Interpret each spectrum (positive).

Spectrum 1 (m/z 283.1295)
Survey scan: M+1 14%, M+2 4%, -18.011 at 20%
strong (>30%): 135.0094 [C4H7O3S+ (loss of C6H16N2O2)] 152.0667 279.1351 280.1242
medium (5-30%): 100.0741 [C5H10NO+ (loss of C5H13NO4S)] 101.0618 123.0519 129.0539 [C6H9O3+ (loss of C4H14N2O2S)] 130.0495 [C5H8NO3+ (loss of C5H15NO2S)] 134.0548 143.1150 152.0299 153.0709 159.0455 [C7H11O2S+ (loss of C3H12N2O3)] 160.1317 [C8H18NO2+ (loss of C2H5NO3S)] 165.0973 176.0725 [C7H14NO2S+ (loss of C3H9NO3)] 202.0878 [C9H16NO2S+ (loss of CH7NO3)] 204.0681 [C8H14NO3S+ (loss of C2H9NO2)] 206.0397 212.0917 229.0966 238.1083 [C9H20NO4S+ (loss of CH3NO)] 239.1096 247.1085 [C10H19N2O3S+ (loss of 2 H2O)] 266.1022 [C10H20NO5S+ (loss of NH3)] 281.1271 281.1500
-> C10H23N2O5S+; most likely C10H22N2O5S as [M+H]+. No structure assigned. This scan alone may not settle the call. Estimated probability 0.72. Retention 11.7 min. CE 20.

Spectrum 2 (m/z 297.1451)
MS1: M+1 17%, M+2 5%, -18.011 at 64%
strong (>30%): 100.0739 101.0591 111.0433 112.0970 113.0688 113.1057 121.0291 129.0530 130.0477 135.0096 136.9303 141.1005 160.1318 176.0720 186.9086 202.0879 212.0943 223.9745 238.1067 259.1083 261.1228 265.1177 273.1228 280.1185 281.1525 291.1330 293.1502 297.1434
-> Precursor loses NH3 to 280.1185, CH4O to 265.1177, 2 H2O to 261.1228. By mass alone: 113.1057 C6H13N2+, 111.0433 C6H7O2+, 101.0591 C5H9O2+. No formula scored well. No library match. Retention 11.7 min. CE 21.

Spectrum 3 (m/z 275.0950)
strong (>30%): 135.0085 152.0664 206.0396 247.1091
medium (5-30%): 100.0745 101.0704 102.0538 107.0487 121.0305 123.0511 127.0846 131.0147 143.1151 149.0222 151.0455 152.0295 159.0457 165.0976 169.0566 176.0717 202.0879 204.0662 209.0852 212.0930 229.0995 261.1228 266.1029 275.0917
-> By mass alone: 107.0487 C7H7O+. No formula scored well. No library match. Retention 11.7 min. CE 20.

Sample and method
Species: Homo sapiens
Instrument: Agilent 6550 QTOF
Sample metadata: method: HILIC positive mode; material: follicular fluid; clinical group: unexplained infertility; fertility status: UI; sample source: Follicular fluid
Data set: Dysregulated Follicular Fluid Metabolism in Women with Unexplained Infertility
